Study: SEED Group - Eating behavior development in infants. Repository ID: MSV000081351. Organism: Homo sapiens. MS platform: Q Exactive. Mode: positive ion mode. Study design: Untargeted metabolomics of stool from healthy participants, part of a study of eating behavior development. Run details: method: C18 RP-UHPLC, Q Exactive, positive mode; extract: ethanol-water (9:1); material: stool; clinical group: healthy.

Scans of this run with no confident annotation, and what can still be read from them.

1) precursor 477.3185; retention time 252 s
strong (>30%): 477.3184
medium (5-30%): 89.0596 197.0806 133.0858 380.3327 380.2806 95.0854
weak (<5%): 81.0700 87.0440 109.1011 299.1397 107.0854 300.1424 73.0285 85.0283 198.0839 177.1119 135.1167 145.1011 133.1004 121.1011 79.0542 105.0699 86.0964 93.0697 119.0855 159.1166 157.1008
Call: Fragments with one fitting formula: 95.0854 C7H11+, 89.0596 C4H9O2+, 81.0700 C6H9+.

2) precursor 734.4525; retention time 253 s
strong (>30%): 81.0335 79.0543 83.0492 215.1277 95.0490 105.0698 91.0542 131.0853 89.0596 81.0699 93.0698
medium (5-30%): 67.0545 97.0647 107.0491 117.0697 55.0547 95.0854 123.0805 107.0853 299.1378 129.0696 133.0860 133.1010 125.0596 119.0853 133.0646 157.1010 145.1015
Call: Ion formula probably C33H68NO16+. A better scan would help confirm this. Estimated probability 0.88.

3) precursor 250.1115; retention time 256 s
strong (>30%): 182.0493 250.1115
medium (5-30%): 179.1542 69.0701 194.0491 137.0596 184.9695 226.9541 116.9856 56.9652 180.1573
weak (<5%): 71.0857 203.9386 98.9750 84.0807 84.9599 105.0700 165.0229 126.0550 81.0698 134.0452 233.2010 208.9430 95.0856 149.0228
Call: Ion formula probably C11H16N5S+. Estimated probability 0.64.
Possible structures for C11H15N5S [M+H]+ (probability): N-(3-methylbut-2-enyl)-2-methylsulfanyl-7H-purin-6-amine, CSc1nc(NCC=C(C)C)c2[nH]cnc2n1, p=0.33 | N-(3-methylbut-3-enyl)-2-methylsulfanyl-7H-purin-6-amine, C=C(C)CCNc1nc(SC)nc2nc[nH]c12, p=0.05 | something else, p=0.62

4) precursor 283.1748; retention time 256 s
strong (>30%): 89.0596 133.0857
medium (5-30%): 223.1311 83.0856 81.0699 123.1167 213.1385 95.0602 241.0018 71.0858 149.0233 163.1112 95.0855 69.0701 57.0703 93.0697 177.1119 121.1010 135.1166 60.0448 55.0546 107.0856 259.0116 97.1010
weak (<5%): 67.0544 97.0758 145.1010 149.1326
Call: [M+H]+ of C12H26O7; best candidate, uncertain: Hexaethylene glycol, OCCOCCOCCOCCOCCOCCO. Class: Organooxygen compounds. Estimated probability 0.58.
Possible structures for C12H26O7 [M+H]+ (probability): Hexaethylene glycol, OCCOCCOCCOCCOCCOCCO, p=0.58 | something else, p=0.42

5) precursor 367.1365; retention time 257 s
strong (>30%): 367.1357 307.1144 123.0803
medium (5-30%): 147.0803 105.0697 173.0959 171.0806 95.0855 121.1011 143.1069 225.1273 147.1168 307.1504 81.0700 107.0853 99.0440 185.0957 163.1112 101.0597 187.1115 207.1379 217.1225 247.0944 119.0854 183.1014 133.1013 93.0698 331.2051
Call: Ion C16H24NaO8+, likely [M+Na]+ of C16H24O8; structure open. Class: Carboxylic acids and derivatives. A better scan would help confirm this. Estimated probability 0.88.
Possible structures for C16H24O8 [M+Na]+ (probability): CC(=O)OC1C(C)C(C)C(OC(C)=O)C(OC(C)=O)C1OC(C)=O, p=0.20 | [(2R,3S)-2,3,5-triacetyloxyoct-7-enyl] acetate, C=CCC(CC(OC(C)=O)C(COC(C)=O)OC(C)=O)OC(C)=O, p=0.05 | (2,3,4-triacetyloxy-5-methylcyclohexyl)methyl acetate, CC(=O)OCC1CC(C)C(OC(C)=O)C(OC(C)=O)C1OC(C)=O, p=0.04 | [(1R,2S,5R,6S)-2,5,6-triacetyloxycyclooctyl] acetate, CC(=O)OC1CCC(OC(C)=O)C(OC(C)=O)CCC1OC(C)=O, p=0.03 | something else, p=0.68

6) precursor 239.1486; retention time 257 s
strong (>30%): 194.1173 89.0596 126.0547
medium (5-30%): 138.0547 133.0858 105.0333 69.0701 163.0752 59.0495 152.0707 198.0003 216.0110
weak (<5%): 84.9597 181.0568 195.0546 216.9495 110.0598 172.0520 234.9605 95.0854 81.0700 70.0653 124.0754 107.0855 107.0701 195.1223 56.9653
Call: Peaks explained: 105.0333 C7H5O+, 89.0596 C4H9O2+. Ion formula probably C10H23O6+. Some main peaks are unassigned, so the spectrum may be mixed.

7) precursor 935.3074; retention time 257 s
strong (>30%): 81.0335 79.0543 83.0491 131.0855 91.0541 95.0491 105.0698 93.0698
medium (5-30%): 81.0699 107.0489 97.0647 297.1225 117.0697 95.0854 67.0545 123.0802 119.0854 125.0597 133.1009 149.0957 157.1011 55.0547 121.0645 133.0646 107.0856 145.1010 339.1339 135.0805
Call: Fragments with one fitting formula: 131.0855 C10H11+, 91.0541 C7H7+, 79.0543 C6H7+.

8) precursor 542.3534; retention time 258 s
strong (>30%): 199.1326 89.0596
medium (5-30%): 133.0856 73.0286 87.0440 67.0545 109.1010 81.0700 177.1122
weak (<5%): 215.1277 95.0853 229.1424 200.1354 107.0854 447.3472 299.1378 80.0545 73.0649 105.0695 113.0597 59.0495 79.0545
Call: Fragment formulas: 199.1326 C11H19O3+, 89.0596 C4H9O2+, 87.0440 C4H7O2+, 73.0286 C3H5O2+. Ion C25H52NO11+, likely [M+NH4]+ of C25H48O11; structure open. Estimated probability 0.72.

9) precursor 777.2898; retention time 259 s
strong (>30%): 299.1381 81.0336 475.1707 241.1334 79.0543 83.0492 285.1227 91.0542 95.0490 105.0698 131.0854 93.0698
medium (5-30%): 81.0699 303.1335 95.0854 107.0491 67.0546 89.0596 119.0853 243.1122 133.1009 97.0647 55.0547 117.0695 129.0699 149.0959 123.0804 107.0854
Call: Fragments with one fitting formula: 91.0542 C7H7+, 81.0336 C5H5O+, 79.0543 C6H7+.

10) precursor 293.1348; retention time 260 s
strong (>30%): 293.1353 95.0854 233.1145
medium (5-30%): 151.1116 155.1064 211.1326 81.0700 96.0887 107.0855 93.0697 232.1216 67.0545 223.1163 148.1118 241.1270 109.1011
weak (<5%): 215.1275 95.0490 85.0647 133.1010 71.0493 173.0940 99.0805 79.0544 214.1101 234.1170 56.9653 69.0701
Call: Ion formula probably C14H22NaO5+. Estimated probability 0.55.

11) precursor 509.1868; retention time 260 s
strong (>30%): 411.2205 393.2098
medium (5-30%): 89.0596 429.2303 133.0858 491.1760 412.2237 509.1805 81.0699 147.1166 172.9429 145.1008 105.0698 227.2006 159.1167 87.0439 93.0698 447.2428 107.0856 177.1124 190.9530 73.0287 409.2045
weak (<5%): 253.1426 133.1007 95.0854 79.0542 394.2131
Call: Candidate ion formulas, none certain: C23H33N4O5S2+ (90% of fragment height). Precursor loses H2O to 491.1760, SO3 to 429.2303. Fragments with one fitting formula: 147.1166 C11H15+, 89.0596 C4H9O2+, 81.0699 C6H9+.

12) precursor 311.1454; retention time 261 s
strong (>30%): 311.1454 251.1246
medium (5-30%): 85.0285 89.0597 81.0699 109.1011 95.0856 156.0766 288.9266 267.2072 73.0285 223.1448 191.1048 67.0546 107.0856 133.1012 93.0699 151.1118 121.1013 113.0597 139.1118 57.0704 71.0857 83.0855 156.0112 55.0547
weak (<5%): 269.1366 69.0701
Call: Main product ions: 251.1246 C12H20NaO4+, 109.1011 C8H13+, 95.0856 C7H11+, 89.0597 C4H9O2+, 85.0285 C4H5O2+, 81.0699 C6H9+. Ion C14H24NaO6+, likely [M+Na]+ of C14H24O6; structure open. Estimated probability 0.77.

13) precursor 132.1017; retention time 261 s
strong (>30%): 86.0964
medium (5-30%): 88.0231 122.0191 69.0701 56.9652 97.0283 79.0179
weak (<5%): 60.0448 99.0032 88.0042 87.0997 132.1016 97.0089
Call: Tentatively Leucine, CC(C)CC(N)C(=O)O or a related isomer (C6H13NO2, [M+H]+). Estimated probability 0.50.
Possible structures for C6H13NO2 [M+H]+ (probability): Leucine, CC(C)CC(N)C(=O)O, p=0.50 | Isoleucine, CCC(C)C(N)C(=O)O, p=0.08 | Norleucine, CCCCC(N)C(=O)O, p=0.03 | something else, p=0.39

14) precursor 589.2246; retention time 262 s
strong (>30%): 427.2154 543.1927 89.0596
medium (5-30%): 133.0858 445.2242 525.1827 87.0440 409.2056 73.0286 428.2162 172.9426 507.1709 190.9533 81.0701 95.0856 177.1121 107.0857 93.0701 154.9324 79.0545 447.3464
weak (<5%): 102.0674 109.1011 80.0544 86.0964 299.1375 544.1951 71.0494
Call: Fragments with one fitting formula: 89.0596 C4H9O2+, 87.0440 C4H7O2+, 73.0286 C3H5O2+.

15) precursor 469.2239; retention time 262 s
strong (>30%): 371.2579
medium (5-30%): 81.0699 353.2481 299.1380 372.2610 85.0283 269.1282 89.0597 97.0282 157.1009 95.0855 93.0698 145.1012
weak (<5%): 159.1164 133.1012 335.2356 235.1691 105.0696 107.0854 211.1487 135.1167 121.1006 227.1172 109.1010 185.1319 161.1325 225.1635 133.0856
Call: Ion formula probably C24H37O7S+. Estimated probability 0.54.
Possible structures for C24H36O7S [M+H]+ (probability): CC(CCC(=O)O)C1CCC2C3C(=O)C=C4CC(OS(=O)(=O)O)CCC4(C)C3CCC12C (in silico), p=0.10 | something else, p=0.90

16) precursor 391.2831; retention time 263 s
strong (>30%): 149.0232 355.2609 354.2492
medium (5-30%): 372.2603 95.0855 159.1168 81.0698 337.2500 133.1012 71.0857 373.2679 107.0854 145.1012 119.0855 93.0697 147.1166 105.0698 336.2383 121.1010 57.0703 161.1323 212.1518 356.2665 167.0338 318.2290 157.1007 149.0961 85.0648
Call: Assigned ions: 355.2609 C24H35O2+, 149.0232 C8H5O3+. Ion C24H39O4+, likely [M+H]+ of C24H38O4; structure open. Class: Steroids and steroid derivatives. Estimated probability 0.72.
Possible structures for C24H38O4 [M+H]+ (probability): 3beta,7beta-Dihydroxychol-5-en-24-oic Acid, CC(CCC(=O)O)C1CCC2C3C(O)C=C4CC(O)CCC4(C)C3CCC12C, p=0.16 | 3beta-Hydroxy-11-oxo-5beta-cholan-24-oic Acid, CC(CCC(=O)O)C1CCC2C3CCC4CC(O)CCC4(C)C3C(=O)CC12C, p=0.05 | 6beta-Hydroxy-3-oxo-5beta-cholan-24-oic Acid, CC(CCC(=O)O)C1CCC2C3CC(O)C4CC(=O)CCC4(C)C3CCC12C, p=0.05 | something else, p=0.74

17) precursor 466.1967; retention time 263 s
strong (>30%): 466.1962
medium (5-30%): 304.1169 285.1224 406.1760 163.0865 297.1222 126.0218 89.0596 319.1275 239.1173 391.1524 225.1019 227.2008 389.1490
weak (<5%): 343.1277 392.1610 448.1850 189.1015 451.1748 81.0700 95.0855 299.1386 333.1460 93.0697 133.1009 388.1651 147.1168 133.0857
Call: Ion C25H28N3O6+, likely [M+H]+ of C25H27N3O6; structure open. Estimated probability 0.83.
Possible structures for C25H27N3O6 [M+H]+ (probability): Uroerythrin, C=CC1=C(C)C(=O)N=C1C=c1[nH]c(=Cc2[nH]c(O)c(C)c2CCC(=O)O)c(CCC(=O)O)c1C, p=0.21 | C=CC1=C(C)C(=O)NC1=Cc1[nH]c(C=C2NC(=O)C(C)=C2CCC(=O)O)c(CCC(=O)O)c1C, p=0.09 | C=CC1=C(C)C(=Cc2[nH]c(C=C3NC(=O)C(C)=C3CCC(=O)O)c(CCC(=O)O)c2C)NC1=O, p=0.07 | C=CC1=C(C)C(C=c2[nH]c(=Cc3[nH]c(O)c(C)c3CCC(=O)O)c(CCC(=O)O)c2C)=NC1=O, p=0.04 | C=Cc1c(C=c2[nH]c(=CC3=NC(=O)C(C)=C3CCC(=O)O)c(CCC(=O)O)c2C)[nH]c(O)c1C, p=0.03 | something else, p=0.56

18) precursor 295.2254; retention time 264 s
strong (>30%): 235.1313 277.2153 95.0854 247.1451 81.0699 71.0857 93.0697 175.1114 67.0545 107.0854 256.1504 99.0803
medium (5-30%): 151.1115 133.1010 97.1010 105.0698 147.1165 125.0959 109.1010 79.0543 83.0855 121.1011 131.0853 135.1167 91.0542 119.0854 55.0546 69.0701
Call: Composition C18H31O3+; not identified further. Estimated probability 1.00.

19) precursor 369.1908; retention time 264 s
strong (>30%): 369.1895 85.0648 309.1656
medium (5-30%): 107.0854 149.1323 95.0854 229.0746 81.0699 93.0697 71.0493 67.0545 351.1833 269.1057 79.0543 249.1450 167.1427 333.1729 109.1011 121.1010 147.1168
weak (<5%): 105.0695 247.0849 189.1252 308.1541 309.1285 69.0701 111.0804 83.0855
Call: Fragments with one fitting formula: 149.1323 C11H17+, 107.0854 C8H11+, 95.0854 C7H11+.
